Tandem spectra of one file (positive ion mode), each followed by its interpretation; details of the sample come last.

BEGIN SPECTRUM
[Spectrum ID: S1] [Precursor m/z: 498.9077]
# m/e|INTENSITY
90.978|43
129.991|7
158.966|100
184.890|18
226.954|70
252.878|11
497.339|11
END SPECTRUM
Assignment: Reads as inorganic or metal-containing ion. Observed at 580 s.

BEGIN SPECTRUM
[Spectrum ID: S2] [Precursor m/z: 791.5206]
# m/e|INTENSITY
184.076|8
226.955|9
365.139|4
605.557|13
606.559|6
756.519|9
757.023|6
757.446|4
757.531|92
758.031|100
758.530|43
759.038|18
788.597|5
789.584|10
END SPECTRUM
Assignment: Ion formula probably C45H76O9P+. This ion alone may not settle the call. Observed at 564 s.

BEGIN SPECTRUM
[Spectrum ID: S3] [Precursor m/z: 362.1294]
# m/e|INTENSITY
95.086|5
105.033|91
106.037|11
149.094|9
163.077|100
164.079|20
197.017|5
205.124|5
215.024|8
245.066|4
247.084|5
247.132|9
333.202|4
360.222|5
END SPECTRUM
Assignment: Low-mass fragments fit 95.086 C7H11+. Observed at 394 s.

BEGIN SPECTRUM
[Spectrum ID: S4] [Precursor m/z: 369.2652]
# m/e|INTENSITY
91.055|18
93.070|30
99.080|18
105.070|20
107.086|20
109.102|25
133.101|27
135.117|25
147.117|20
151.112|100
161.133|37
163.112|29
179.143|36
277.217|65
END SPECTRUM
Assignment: Likely the lipid MG 18:3;O (C21H36O5, [M+H]+). Observed at 377 s.
Peaks:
- 277.217 C18H29O2+ (loss of C3H8O3)
- 179.143 C12H19O+ (loss of C9H18O4)
- 163.112 C11H15O+
- 161.133 C12H17+
- 151.112 C10H15O+
- 147.117 C11H15+
- 135.117 C10H15+
- 133.101 C10H13+
- 109.102 C8H13+
- 107.086 C8H11+
- 105.070 C8H9+
- 99.080 C6H11O+
- 93.070 C7H9+
- 91.055 C7H7+

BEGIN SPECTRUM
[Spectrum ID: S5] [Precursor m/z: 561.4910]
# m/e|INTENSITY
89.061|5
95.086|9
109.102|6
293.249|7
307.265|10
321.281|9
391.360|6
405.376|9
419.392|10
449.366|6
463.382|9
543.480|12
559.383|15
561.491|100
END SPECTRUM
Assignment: The ion is C36H65O4+. Likely class: Fatty Acyls. Observed at 407 s.
Peaks:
- 561.491 precursor
- 543.480 C36H63O3+ (loss of H2O)
- 463.382 C29H51O4+ (loss of C7H14)
- 449.366 C28H49O4+ (loss of C8H16)
- 419.392 C28H51O2+ (loss of C8H14O2)
- 405.376 C27H49O2+ (loss of C9H16O2)
- 391.360 C26H47O2+ (loss of C10H18O2)
- 321.281 C21H37O2+
- 307.265 C20H35O2+
- 293.249 C19H33O2+
- 109.102 C8H13+
- 95.086 C7H11+

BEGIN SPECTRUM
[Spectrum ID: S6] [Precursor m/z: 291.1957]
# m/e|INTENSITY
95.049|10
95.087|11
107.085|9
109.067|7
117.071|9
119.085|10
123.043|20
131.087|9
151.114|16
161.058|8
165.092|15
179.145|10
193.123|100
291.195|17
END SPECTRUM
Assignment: Ion formula probably C18H27O3+. Observed at 381 s.
Peaks:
- 291.195 precursor
- 193.123 C12H17O2+ (loss of C6H10O)
- 179.145 C12H19O+ (loss of C6H8O2)
- 165.092 C10H13O2+ (loss of C8H14O)
- 131.087 C10H11+ (loss of C8H16O3)
- 119.085 C9H11+ (loss of C9H16O3)
- 117.071 C9H9+ (loss of C9H18O3)
- 107.085 C8H11+ (loss of C10H16O3)
- 95.087 C7H11+ (loss of C11H16O3)
- 95.049 C6H7O+ (loss of C12H20O2)

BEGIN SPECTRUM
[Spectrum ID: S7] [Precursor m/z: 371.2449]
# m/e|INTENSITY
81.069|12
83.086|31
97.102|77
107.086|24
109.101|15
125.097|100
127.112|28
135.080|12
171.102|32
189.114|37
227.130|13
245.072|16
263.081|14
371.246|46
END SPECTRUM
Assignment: Low-mass fragments fit 109.101 C8H13+, 107.086 C8H11+, 97.102 C7H13+, 83.086 C6H11+. Candidate ion formulas, none certain: C20H35O6+, score 0.34; C21H31N4O2+, score 0.08. Observed at 365 s.

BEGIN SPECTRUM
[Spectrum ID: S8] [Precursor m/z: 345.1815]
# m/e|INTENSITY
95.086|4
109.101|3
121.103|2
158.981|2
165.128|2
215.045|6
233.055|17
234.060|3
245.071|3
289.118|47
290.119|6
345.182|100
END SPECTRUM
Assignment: C15H31NaO5P+; most likely C15H31O5P as [M+Na]+. No structure assigned. Likely class: Organic phosphonic acids and derivatives. Observed at 383 s.
Chance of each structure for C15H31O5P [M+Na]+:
- butyl 3-dibutoxyphosphorylpropanoate, CCCCOC(=O)CCP(=O)(OCCCC)OCCCC 0.46
- butyl 2-dibutoxyphosphorylpropanoate, CCCCOC(=O)C(C)P(=O)(OCCCC)OCCCC 0.07
- other 0.47
Peaks:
- 345.182 precursor
- 289.118 C11H23NaO5P+ (loss of C4H8)
- 233.055 C7H15NaO5P+ (loss of C8H16)
- 215.045 C7H13NaO4P+ (loss of C8H18O)
- 165.128 C11H17O+ (loss of C4H14NaO4P)
- 121.103 C9H13+
- 109.101 C8H13+
- 95.086 C7H11+

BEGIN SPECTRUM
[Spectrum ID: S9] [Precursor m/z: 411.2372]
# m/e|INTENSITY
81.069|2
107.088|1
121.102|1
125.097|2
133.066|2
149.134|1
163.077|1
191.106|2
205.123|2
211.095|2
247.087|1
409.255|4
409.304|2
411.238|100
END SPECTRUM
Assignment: Ion formula probably C22H35O7+. This ion alone may not settle the call. Observed at 367 s.

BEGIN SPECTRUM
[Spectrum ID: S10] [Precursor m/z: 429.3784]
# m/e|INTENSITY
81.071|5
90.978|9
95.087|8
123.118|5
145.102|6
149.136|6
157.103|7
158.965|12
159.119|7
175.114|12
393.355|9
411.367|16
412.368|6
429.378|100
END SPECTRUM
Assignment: Low-mass fragments fit 157.103 C12H13+, 145.102 C11H13+, 123.118 C9H15+, 95.087 C7H11+, 81.071 C6H9+. Observed at 563 s.

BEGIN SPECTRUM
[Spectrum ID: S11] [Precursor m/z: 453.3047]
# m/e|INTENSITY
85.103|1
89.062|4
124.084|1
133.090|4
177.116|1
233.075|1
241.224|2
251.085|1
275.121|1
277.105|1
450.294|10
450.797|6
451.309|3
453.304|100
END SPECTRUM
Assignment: Low-mass fragments fit 85.103 C6H13+. Observed at 425 s.

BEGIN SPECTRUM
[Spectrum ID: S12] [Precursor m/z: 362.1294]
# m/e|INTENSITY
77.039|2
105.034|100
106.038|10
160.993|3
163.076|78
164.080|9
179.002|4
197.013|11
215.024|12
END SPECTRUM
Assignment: Not annotated. Observed at 392 s.

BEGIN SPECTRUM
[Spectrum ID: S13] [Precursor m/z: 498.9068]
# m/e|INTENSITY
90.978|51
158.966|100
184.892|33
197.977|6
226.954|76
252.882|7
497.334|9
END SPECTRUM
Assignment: Reads as salt cluster ion (C7H3O10F6Na6+). Observed at 576 s.

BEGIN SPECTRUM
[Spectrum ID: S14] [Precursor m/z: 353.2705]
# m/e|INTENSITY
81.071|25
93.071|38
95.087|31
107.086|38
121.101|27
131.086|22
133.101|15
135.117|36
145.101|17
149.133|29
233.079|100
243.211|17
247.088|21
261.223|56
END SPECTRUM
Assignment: The ion is C21H37O4+. Observed at 367 s.
Peaks:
- 261.223 C18H29O+ (loss of C3H8O3)
- 243.211 C18H27+ (loss of C3H10O4)
- 149.133 C11H17+
- 145.101 C11H13+
- 135.117 C10H15+
- 133.101 C10H13+
- 131.086 C10H11+
- 121.101 C9H13+
- 107.086 C8H11+
- 95.087 C7H11+
- 93.071 C7H9+
- 81.071 C6H9+

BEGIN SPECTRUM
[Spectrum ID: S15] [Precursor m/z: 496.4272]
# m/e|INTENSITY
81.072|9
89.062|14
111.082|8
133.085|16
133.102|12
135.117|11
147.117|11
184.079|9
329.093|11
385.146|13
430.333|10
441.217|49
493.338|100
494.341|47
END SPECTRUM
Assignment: Low-mass fragments fit 135.117 C10H15+, 133.102 C10H13+, 111.082 C7H11O+. Observed at 484 s.

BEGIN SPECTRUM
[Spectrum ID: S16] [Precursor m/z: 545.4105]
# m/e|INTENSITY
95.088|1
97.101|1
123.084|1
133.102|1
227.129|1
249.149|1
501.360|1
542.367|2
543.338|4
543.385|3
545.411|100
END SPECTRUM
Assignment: Low-mass fragments fit 133.102 C10H13+, 97.101 C7H13+. Observed at 483 s.

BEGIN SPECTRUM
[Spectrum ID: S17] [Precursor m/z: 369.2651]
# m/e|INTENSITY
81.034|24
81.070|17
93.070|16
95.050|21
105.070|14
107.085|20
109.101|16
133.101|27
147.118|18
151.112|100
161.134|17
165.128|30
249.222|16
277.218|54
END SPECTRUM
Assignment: Likely the lipid MG 18:3;O (C21H36O5, [M+H]+). Observed at 380 s.
Peaks:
- 277.218 C18H29O2+ (loss of C3H8O3)
- 249.222 C17H29O+ (loss of C4H8O4)
- 165.128 C11H17O+
- 161.134 C12H17+
- 151.112 C10H15O+
- 147.118 C11H15+
- 133.101 C10H13+
- 109.101 C8H13+
- 107.085 C8H11+
- 105.070 C8H9+
- 95.050 C6H7O+
- 93.070 C7H9+
- 81.070 C6H9+
- 81.034 C5H5O+

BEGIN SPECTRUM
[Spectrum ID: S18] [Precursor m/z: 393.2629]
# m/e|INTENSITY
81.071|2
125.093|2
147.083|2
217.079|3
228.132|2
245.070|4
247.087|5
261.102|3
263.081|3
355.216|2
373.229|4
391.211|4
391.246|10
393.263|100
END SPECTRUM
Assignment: Low-mass fragments fit 81.071 C6H9+. Observed at 367 s.

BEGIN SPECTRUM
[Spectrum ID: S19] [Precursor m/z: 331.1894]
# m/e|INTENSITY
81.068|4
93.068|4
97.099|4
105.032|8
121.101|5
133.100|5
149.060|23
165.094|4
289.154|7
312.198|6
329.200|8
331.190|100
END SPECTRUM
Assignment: [M+Na]+ of C18H28O4; best candidate, uncertain: 2-(2-heptoxyethoxy)ethyl benzoate, CCCCCCCOCCOCCOC(=O)c1ccccc1. A better scan would help confirm this. Observed at 383 s.
Chance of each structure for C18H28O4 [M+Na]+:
- 2-(2-heptoxyethoxy)ethyl benzoate, CCCCCCCOCCOCCOC(=O)c1ccccc1 0.51
- other 0.49
Peaks:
- 331.190 precursor
- 149.060 C9H9O2+ (loss of C9H19NaO2)
- 121.101 C9H13+
- 105.032 C5H6NaO+

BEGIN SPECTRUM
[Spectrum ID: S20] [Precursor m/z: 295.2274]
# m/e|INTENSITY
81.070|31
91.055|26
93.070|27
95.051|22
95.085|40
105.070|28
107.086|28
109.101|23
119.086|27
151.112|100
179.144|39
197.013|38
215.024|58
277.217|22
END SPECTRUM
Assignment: C18H31O3+; most likely C18H30O3 as [M+H]+. No structure assigned. Observed at 400 s.
Peaks:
- 277.217 C18H29O2+ (loss of H2O)
- 179.144 C12H19O+ (loss of C6H12O2)
- 151.112 C10H15O+ (loss of C8H16O2)
- 119.086 C9H11+ (loss of C9H20O3)
- 109.101 C8H13+ (loss of C10H18O3)
- 107.086 C8H11+ (loss of C10H20O3)
- 105.070 C8H9+ (loss of C10H22O3)
- 95.085 C7H11+
- 95.051 C6H7O+
- 93.070 C7H9+
- 91.055 C7H7+
- 81.070 C6H9+

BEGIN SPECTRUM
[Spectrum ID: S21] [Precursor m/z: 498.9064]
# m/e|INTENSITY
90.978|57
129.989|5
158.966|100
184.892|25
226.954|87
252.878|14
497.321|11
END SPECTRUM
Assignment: Reads as inorganic or metal-containing ion. Observed at 590 s.

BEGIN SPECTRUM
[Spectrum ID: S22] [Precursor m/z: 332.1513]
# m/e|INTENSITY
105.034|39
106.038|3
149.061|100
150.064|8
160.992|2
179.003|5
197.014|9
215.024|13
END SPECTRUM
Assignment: [M+NH4]+ of C18H18O5; best candidate, uncertain: Diethylene glycol dibenzoate, O=C(OCCOCCOC(=O)c1ccccc1)c1ccccc1. This ion alone may not settle the call. Observed at 359 s.
Peaks:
- 149.061 C9H9O2+ (loss of C9H13NO3)
- 105.034 C7H5O+

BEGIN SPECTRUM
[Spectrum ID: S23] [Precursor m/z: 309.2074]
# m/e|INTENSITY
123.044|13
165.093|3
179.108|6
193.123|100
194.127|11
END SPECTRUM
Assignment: C18H29O4+; most likely C18H28O4 as [M+H]+. No structure assigned. Observed at 380 s.
Peaks:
- 193.123 C12H17O2+ (loss of C6H12O2)
- 179.108 C11H15O2+ (loss of C7H14O2)
- 123.044 C7H7O2+ (loss of C11H22O2)

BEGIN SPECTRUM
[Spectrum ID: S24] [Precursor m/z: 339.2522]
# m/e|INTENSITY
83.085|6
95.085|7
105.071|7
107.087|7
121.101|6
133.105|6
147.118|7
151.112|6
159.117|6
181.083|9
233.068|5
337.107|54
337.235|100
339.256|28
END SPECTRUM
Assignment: The ion is C18H36NaO4+. This ion alone may not settle the call. Observed at 372 s.

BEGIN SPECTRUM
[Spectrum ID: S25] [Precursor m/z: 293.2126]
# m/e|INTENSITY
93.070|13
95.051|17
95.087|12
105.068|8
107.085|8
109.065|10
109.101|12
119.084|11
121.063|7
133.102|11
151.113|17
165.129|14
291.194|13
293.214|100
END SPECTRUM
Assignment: Ion formula probably C18H29O3+. Observed at 376 s.
Peaks:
- 293.214 precursor
- 165.129 C11H17O+ (loss of C7H12O2)
- 151.113 C10H15O+ (loss of C8H14O2)
- 133.102 C10H13+ (loss of C8H16O3)
- 109.101 C8H13+ (loss of C10H16O3)
- 109.065 C7H9O+ (loss of C11H20O2)
- 107.085 C8H11+ (loss of C10H18O3)
- 95.087 C7H11+ (loss of C11H18O3)
- 95.051 C6H7O+ (loss of C12H22O2)
- 93.070 C7H9+

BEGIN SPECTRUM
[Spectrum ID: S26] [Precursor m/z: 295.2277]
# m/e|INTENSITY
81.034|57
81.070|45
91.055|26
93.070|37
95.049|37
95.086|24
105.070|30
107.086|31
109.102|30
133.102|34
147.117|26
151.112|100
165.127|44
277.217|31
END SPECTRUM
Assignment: Likely the lipid FA 18:3;O (C18H30O3, [M+H]+). Observed at 403 s.
Peaks:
- 277.217 C18H29O2+ (loss of H2O)
- 165.127 C11H17O+ (loss of C7H14O2)
- 151.112 C10H15O+ (loss of C8H16O2)
- 147.117 C11H15+ (loss of C7H16O3)
- 133.102 C10H13+ (loss of C8H18O3)
- 109.102 C8H13+ (loss of C10H18O3)
- 107.086 C8H11+ (loss of C10H20O3)
- 105.070 C8H9+ (loss of C10H22O3)
- 95.086 C7H11+
- 95.049 C6H7O+
- 93.070 C7H9+
- 91.055 C7H7+
- 81.070 C6H9+
- 81.034 C5H5O+

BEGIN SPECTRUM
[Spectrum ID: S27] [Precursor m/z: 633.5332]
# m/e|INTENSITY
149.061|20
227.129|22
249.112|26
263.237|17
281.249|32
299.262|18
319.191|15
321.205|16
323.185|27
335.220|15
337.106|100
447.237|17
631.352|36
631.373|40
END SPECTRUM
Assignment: Ion formula probably C36H73O8+. A better scan would help confirm this. Observed at 364 s.

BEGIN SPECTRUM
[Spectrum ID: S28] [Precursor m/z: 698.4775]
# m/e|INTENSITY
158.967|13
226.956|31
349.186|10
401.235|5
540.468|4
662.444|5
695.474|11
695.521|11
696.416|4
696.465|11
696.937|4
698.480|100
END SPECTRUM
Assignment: Ion formula probably C36H70NNaO8P+. A better scan would help confirm this. Observed at 545 s.

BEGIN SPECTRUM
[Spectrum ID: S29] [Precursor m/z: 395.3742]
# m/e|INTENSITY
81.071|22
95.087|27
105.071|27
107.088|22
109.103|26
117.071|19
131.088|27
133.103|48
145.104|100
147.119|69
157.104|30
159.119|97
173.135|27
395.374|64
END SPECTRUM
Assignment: Low-mass fragments fit 147.119 C11H15+, 117.071 C9H9+, 109.103 C8H13+, 105.071 C8H9+, 95.087 C7H11+, 81.071 C6H9+. Observed at 463 s.

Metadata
Species named by the depositors: Mus musculus
Acquired on: impact
Study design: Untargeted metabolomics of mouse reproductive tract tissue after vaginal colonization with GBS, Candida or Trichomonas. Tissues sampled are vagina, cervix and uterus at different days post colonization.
Preparation in this study: Tissue extracts analysed by C18 reversed-phase UHPLC on a Bruker maXis Impact, positive polarity LC-MS/MS.
Method: C18 RP-UHPLC positive maXis Impact
Keywords: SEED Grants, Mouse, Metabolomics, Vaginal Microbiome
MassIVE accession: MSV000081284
